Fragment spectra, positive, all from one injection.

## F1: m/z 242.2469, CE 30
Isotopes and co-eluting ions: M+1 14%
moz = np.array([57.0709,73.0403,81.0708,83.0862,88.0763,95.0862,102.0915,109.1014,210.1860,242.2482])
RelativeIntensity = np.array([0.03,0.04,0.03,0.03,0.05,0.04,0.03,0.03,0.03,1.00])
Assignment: Likely formula C15H31NO ([M+H]+, ion C15H32NO+). tR 17.4 min.
Fragment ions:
- 57.0709: C4H9+ loss of C11H23NO
- 81.0708: C6H9+ loss of C9H23NO
- 83.0862: C6H11+ loss of C9H21NO
- 88.0763: C4H10NO+ loss of C11H22
- 95.0862: C7H11+ loss of C8H21NO
- 102.0915: C5H12NO+ loss of C10H20
- 109.1014: C8H13+ loss of C7H19NO
- 242.2482: precursor
Possible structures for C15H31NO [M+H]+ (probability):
- Pentadecanamide, CCCCCCCCCCCCCCC(N)=O (17%)
- none of these (83%)

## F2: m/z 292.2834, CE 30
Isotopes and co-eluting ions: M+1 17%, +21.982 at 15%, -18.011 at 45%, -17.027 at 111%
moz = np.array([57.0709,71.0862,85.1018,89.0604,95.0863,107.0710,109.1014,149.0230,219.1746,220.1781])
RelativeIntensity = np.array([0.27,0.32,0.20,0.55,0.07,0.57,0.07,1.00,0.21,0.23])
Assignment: Likely formula C16H34O3 ([M+NH4]+, ion C16H38NO3+). Likely class: Organooxygen compounds. tR 17.4 min.
Fragment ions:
- 57.0709: C4H9+
- 71.0862: C5H11+
- 85.1018: C6H13+
- 95.0863: C7H11+ loss of C9H27NO3
- 107.0710: C4H11O3+ loss of C12H27N
- 109.1014: C8H13+ loss of C8H25NO3
Possible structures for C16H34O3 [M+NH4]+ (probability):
- 2-(2-dodecoxyethoxy)ethanol, CCCCCCCCCCCCOCCOCCO (14%)
- 2-[2-(9-methylundecoxy)ethoxy]ethanol, CCC(C)CCCCCCCCOCCOCCO (3%)
- none of these (83%)

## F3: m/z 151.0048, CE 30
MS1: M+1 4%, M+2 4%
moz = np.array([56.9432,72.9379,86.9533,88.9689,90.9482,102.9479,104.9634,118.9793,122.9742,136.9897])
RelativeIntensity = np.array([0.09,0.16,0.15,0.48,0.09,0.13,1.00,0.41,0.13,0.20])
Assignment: Likely inorganic or metal-containing ion. tR 17.4 min.

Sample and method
Sample origin: Homo sapiens
Instrument: Agilent 6545 QTOF
Material: breast cancer cells
Strain: MDA-MB-231
Genotype: KDM2B knockdown (shKDM2B)
Extract: 80% methanol
Run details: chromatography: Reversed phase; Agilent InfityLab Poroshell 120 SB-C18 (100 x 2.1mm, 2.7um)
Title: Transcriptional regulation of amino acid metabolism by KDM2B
